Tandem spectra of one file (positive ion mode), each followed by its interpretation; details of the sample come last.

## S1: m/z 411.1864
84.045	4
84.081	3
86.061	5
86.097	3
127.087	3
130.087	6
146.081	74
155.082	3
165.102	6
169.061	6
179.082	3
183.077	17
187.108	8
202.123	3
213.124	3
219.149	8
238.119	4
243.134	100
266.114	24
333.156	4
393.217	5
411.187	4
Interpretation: Fragments with one fitting formula: 169.061 C7H9N2O3+, 165.102 C9H13N2O+, 146.081 C6H12NO3+, 130.087 C6H12NO2+, 86.061 C4H8NO+. Formula: undetermined. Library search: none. Retention time: 2.3 min.

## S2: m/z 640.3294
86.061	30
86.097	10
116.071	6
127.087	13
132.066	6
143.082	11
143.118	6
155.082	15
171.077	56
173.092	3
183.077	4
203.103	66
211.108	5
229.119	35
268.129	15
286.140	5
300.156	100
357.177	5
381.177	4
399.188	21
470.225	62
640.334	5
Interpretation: Best ion formula, uncertain: C28H46N7O10+. Estimated probability 0.58. Retention time: 2.2 min.
Peak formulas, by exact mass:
640.334 C28H46N7O10+ precursor
470.225 C20H32N5O8+
399.188 C17H27N4O7+
300.156 C13H22N3O5+
286.140 C12H20N3O5+
268.129 C12H18N3O4+
229.119 C10H17N2O4+
211.108 C10H15N2O3+
203.103 C8H15N2O4+
171.077 C7H11N2O3+
155.082 C7H11N2O2+
143.118 C7H15N2O+
143.082 C6H11N2O2+
132.066 C5H10NO3+
127.087 C6H11N2O+
116.071 C5H10NO2+
86.097 C5H12N+
86.061 C4H8NO+

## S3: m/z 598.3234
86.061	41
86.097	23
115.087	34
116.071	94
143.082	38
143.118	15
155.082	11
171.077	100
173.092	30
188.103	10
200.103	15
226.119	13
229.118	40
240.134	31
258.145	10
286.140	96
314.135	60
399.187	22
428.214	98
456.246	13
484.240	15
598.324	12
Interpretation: Ion C26H44N7O9+, likely [M+H]+ of C26H43N7O9; structure open. A better scan would help confirm this. Estimated probability 0.71. Retention time: 2.5 min.
Peak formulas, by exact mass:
598.324 C26H44N7O9+ precursor
484.240 C21H34N5O8+
456.246 C20H34N5O7+
428.214 C18H30N5O7+
399.187 C17H27N4O7+
314.135 C13H20N3O6+
286.140 C12H20N3O5+
258.145 C11H20N3O4+
240.134 C11H18N3O3+
229.118 C10H17N2O4+
226.119 C10H16N3O3+
200.103 C8H14N3O3+
188.103 C7H14N3O3+
173.092 C7H13N2O3+
171.077 C7H11N2O3+
155.082 C7H11N2O2+
143.118 C7H15N2O+
143.082 C6H11N2O2+
116.071 C5H10NO2+
115.087 C5H11N2O+
86.097 C5H12N+
86.061 C4H8NO+

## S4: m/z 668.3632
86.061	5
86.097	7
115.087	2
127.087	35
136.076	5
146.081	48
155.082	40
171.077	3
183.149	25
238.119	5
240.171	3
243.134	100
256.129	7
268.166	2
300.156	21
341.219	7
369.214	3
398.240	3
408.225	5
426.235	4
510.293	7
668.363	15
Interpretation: Best ion formula, uncertain: C30H50N7O10+. This ion alone may not settle the call. Estimated probability 0.56. Retention time: 2.7 min.
Peak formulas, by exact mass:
668.363 C30H50N7O10+ precursor
510.293 C24H40N5O7+
300.156 C13H22N3O5+
256.129 C11H18N3O4+
243.134 C11H19N2O4+
238.119 C11H16N3O3+
183.149 C10H19N2O+
155.082 C7H11N2O2+
146.081 C6H12NO3+
136.076 C8H10NO+
127.087 C6H11N2O+
86.097 C5H12N+
86.061 C4H8NO+

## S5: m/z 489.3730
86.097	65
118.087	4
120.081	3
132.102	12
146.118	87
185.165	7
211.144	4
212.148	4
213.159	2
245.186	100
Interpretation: Candidate ion formulas, none certain: C26H53N2O4S+ (100% of fragment height). If right, neutral C26H52N2O4S, [M+H]+. Under C26H53N2O4S+: assigned ions: 245.186 C12H25N2O3+, 185.165 C10H21N2O+, 146.118 C7H16NO2+, 132.102 C6H14NO2+, 86.097 C5H12N+. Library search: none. Retention time: 3.1 min.

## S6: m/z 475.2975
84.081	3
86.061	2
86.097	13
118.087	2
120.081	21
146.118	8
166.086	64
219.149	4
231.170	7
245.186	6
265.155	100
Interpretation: Fragments with one fitting formula: 146.118 C7H16NO2+, 120.081 C8H10N+, 86.097 C5H12N+. Formula: undetermined. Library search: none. Retention time: 3.1 min.

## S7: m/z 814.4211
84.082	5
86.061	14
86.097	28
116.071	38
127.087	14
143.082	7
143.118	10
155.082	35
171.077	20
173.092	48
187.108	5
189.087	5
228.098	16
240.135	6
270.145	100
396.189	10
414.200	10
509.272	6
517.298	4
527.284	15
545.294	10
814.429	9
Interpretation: Fragments with one fitting formula: 173.092 C7H13N2O3+, 171.077 C7H11N2O3+, 155.082 C7H11N2O2+, 143.118 C7H15N2O+, 143.082 C6H11N2O2+, 127.087 C6H11N2O+, 116.071 C5H10NO2+, 86.097 C5H12N+, 86.061 C4H8NO+. Formula: undetermined. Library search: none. Retention time: 2.9 min.

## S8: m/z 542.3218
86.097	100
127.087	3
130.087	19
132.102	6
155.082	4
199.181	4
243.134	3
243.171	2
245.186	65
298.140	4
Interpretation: Fragments with one fitting formula: 132.102 C6H14NO2+, 130.087 C6H12NO2+, 86.097 C5H12N+. Formula: undetermined. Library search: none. Retention time: 2.2 min.

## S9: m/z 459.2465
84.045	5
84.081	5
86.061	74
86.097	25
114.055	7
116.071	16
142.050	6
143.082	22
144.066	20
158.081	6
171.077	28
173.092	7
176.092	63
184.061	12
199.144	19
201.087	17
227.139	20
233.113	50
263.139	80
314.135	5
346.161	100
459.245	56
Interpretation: Fragments with one fitting formula: 173.092 C7H13N2O3+, 171.077 C7H11N2O3+, 158.081 C7H12NO3+, 144.066 C6H10NO3+, 143.082 C6H11N2O2+, 142.050 C6H8NO3+, 116.071 C5H10NO2+, 114.055 C5H8NO2+, 86.097 C5H12N+, 86.061 C4H8NO+, 84.081 C5H10N+. Candidate ion formulas, none certain: C20H35N4O8+ (100% of fragment height). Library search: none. Retention time: 2.5 min.

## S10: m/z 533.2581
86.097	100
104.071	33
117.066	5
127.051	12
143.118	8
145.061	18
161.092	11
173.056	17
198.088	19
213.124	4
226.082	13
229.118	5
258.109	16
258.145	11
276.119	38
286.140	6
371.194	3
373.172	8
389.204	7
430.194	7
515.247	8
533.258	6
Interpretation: Fragments with one fitting formula: 173.056 C6H9N2O4+, 161.092 C6H13N2O3+, 145.061 C5H9N2O3+, 143.118 C7H15N2O+, 127.051 C5H7N2O2+, 104.071 C4H10NO2+, 86.097 C5H12N+. Candidate ion formulas, none certain: C21H37N6O10+ (100% of fragment height). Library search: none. Retention time: 2.1 min.

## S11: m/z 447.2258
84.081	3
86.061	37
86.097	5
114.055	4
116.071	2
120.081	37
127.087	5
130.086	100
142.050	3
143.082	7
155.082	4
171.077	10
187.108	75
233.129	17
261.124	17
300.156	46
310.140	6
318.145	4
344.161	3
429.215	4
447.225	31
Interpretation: Fragments with one fitting formula: 171.077 C7H11N2O3+, 143.082 C6H11N2O2+, 130.086 C6H12NO2+, 127.087 C6H11N2O+, 120.081 C8H10N+, 86.061 C4H8NO+. Candidate ion formulas, none certain: C19H33N6NaO3P+ (100% of fragment height). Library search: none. Retention time: 2.8 min.

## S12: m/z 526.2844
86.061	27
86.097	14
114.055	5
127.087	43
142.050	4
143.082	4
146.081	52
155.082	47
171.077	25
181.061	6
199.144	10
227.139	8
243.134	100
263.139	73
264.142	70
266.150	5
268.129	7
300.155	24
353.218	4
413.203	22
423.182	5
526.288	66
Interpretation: Fragments with one fitting formula: 171.077 C7H11N2O3+, 155.082 C7H11N2O2+, 146.081 C6H12NO3+, 127.087 C6H11N2O+, 114.055 C5H8NO2+, 86.097 C5H12N+, 86.061 C4H8NO+. Formula: undetermined. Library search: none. Retention time: 2.4 min.

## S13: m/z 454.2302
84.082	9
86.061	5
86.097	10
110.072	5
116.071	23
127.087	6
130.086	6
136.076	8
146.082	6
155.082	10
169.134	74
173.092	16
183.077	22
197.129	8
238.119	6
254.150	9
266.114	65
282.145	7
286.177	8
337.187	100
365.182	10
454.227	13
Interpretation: Best ion formula, uncertain: C20H32N5O7+. Estimated probability 0.83. Retention time: 2.9 min.
Peak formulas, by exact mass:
454.227 C20H32N5O7+ precursor
365.182 C17H25N4O5+ (loss of C3H7NO2)
337.187 C16H25N4O4+
286.177 C13H24N3O4+
282.145 C13H20N3O4+
266.114 C12H16N3O4+
254.150 C12H20N3O3+
238.119 C11H16N3O3+
197.129 C10H17N2O2+
183.077 C8H11N2O3+
173.092 C7H13N2O3+
169.134 C9H17N2O+
155.082 C7H11N2O2+
146.082 C6H12NO3+
136.076 C8H10NO+
130.086 C6H12NO2+
127.087 C6H11N2O+
116.071 C5H10NO2+
110.072 C5H8N3+
86.097 C5H12N+
86.061 C4H8NO+
84.082 C5H10N+

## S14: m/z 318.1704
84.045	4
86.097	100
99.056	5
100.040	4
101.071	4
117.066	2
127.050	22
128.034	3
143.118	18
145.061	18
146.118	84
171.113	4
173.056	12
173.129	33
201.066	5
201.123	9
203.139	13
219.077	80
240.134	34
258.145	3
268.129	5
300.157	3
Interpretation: Best ion formula, uncertain: C18H24NO4+. Retention time: 2.8 min.

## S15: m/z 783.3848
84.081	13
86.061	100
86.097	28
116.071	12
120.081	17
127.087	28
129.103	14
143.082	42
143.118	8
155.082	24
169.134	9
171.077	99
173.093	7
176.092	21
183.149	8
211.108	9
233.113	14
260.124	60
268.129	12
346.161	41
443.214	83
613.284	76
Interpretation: Fragments with one fitting formula: 171.077 C7H11N2O3+, 169.134 C9H17N2O+, 155.082 C7H11N2O2+, 143.118 C7H15N2O+, 143.082 C6H11N2O2+, 129.103 C6H13N2O+, 127.087 C6H11N2O+, 120.081 C8H10N+, 116.071 C5H10NO2+, 86.097 C5H12N+, 86.061 C4H8NO+, 84.081 C5H10N+. Formula: undetermined. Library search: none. Retention time: 3.0 min.

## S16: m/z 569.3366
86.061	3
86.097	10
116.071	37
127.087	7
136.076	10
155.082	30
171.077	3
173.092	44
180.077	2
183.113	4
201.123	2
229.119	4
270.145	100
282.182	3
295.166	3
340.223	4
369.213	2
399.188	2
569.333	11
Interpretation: Fragments with one fitting formula: 173.092 C7H13N2O3+, 155.082 C7H11N2O2+, 136.076 C8H10NO+, 127.087 C6H11N2O+, 116.071 C5H10NO2+, 86.097 C5H12N+. Formula: undetermined. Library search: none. Retention time: 2.7 min.

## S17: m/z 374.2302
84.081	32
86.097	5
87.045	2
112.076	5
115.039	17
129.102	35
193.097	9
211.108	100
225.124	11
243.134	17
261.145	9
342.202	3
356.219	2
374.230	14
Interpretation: Best ion formula, uncertain: C17H32N3O6+. Estimated probability 0.59. Retention time: 2.6 min.
Peak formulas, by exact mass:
374.230 C17H32N3O6+ precursor
261.145 C11H21N2O5+
243.134 C11H19N2O4+
225.124 C11H17N2O3+
211.108 C10H15N2O3+
193.097 C10H13N2O2+
129.102 C6H13N2O+
115.039 C5H7O3+
112.076 C6H10NO+
86.097 C5H12N+
84.081 C5H10N+

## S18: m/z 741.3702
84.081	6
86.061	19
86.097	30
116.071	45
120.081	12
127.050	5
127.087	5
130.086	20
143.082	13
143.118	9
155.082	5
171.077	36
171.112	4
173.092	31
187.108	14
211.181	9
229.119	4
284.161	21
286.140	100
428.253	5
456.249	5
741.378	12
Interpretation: Fragments with one fitting formula: 173.092 C7H13N2O3+, 171.077 C7H11N2O3+, 155.082 C7H11N2O2+, 143.118 C7H15N2O+, 143.082 C6H11N2O2+, 130.086 C6H12NO2+, 127.087 C6H11N2O+, 127.050 C5H7N2O2+, 120.081 C8H10N+, 116.071 C5H10NO2+, 86.097 C5H12N+, 86.061 C4H8NO+, 84.081 C5H10N+. Formula: undetermined. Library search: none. Retention time: 3.1 min.

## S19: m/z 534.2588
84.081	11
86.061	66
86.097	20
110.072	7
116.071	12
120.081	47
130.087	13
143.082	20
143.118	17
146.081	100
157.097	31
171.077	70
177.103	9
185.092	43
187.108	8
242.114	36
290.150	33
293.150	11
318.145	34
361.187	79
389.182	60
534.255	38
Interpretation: Fragments with one fitting formula: 171.077 C7H11N2O3+, 157.097 C7H13N2O2+, 146.081 C6H12NO3+, 143.118 C7H15N2O+, 143.082 C6H11N2O2+, 130.087 C6H12NO2+, 120.081 C8H10N+, 116.071 C5H10NO2+, 86.097 C5H12N+, 86.061 C4H8NO+, 84.081 C5H10N+. Formula: undetermined. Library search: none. Retention time: 2.8 min.

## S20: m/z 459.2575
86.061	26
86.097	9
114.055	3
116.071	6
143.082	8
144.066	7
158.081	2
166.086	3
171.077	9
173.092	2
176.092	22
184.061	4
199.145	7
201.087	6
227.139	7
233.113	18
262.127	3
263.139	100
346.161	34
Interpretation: Fragments with one fitting formula: 171.077 C7H11N2O3+, 144.066 C6H10NO3+, 143.082 C6H11N2O2+, 116.071 C5H10NO2+, 86.097 C5H12N+, 86.061 C4H8NO+. Formula: undetermined. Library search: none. Retention time: 2.5 min.

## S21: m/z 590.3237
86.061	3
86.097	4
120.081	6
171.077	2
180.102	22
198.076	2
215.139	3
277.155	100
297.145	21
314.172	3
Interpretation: Fragments with one fitting formula: 120.081 C8H10N+. Candidate ion formulas, none certain: C34H44N3O6+ (100% of fragment height). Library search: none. Retention time: 2.9 min.

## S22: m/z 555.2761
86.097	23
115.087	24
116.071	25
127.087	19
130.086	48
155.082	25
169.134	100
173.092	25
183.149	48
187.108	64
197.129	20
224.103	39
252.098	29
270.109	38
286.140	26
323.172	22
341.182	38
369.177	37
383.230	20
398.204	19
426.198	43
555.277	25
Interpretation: Fragments with one fitting formula: 173.092 C7H13N2O3+, 169.134 C9H17N2O+, 155.082 C7H11N2O2+, 130.086 C6H12NO2+, 127.087 C6H11N2O+, 116.071 C5H10NO2+, 115.087 C5H11N2O+, 86.097 C5H12N+. Formula: undetermined. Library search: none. Retention time: 2.8 min.

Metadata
Organism: Alteromonas
Acquired on: Q Exactive
Genotype: wild type
Extract: PPL SPE, acidified to pH 2
Medium: iron-supplemented medium
Project: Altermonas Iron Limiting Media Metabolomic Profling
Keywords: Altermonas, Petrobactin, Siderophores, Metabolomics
